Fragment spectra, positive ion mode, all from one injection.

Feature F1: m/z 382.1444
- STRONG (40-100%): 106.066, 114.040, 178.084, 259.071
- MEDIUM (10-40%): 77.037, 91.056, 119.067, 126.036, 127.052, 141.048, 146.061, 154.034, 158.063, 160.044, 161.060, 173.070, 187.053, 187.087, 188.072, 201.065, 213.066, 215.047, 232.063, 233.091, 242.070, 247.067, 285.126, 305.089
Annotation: By mass alone: 106.066 C7H8N+. Retention 185 s.

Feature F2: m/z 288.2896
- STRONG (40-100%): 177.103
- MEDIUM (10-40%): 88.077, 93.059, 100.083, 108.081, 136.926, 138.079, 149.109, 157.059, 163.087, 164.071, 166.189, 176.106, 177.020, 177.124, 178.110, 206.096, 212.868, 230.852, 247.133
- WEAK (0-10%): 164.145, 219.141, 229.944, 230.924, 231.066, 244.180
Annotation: Tentative composition C17H38NO2+. Some main peaks are unassigned, so the spectrum may be mixed. Retention 309 s.

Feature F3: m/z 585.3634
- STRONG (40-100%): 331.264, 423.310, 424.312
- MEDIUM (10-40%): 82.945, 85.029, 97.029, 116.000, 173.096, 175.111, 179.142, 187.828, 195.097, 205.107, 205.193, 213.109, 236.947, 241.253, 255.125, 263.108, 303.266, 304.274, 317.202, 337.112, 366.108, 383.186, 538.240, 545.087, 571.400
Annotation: Mass differences fit C6H10O5 to 423.310. By mass alone: 85.029 C4H5O2+. Retention 348 s.

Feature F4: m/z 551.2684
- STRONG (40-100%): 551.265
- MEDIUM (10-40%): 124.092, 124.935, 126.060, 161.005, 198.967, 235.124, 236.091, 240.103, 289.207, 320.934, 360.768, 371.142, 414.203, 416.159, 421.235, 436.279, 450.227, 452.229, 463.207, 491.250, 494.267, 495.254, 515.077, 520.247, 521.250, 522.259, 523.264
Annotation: Mass differences fit C2H4O2 to 491.250. Retention 402 s.

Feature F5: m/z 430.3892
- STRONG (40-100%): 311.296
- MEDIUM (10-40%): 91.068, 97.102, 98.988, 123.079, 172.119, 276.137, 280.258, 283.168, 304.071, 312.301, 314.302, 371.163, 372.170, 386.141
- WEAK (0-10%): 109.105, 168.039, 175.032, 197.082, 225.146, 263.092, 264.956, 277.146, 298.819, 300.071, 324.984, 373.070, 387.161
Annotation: Tentative composition C25H52NO4+. Retention 404 s.

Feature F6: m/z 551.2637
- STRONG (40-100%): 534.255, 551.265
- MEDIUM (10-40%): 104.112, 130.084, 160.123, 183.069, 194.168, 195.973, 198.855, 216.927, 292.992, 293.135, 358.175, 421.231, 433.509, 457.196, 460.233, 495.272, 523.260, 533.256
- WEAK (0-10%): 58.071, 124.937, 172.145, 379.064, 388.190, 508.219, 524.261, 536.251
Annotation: Mass differences fit H2O to 533.256. Retention 454 s.

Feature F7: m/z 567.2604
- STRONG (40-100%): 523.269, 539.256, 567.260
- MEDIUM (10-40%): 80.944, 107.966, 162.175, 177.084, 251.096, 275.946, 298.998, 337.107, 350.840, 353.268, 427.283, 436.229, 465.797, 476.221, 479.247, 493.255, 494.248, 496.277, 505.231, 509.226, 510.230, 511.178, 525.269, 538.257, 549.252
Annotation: Mass differences fit H2O to 549.252, CO2 to 523.269. Retention 461 s.

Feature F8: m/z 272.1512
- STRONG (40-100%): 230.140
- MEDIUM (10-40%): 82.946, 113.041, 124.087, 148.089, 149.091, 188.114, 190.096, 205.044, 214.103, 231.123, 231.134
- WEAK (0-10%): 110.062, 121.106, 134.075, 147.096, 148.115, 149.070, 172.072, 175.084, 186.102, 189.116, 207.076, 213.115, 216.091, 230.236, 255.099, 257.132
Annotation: Mass differences fit C2H2O to 230.140. Retention 642 s.

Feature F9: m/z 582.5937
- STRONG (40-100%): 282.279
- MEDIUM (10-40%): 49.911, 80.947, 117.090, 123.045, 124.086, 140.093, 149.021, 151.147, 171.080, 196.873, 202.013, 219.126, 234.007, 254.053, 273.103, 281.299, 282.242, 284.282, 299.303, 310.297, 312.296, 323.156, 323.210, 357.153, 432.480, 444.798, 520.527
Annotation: By mass alone: 123.045 C7H7O2+. Retention 731 s.

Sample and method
Sample origin: Porites
Instrument: maXis
Study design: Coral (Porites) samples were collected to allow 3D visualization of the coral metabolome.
Material: coral tissue
Title: 3D Coral Metabolomics
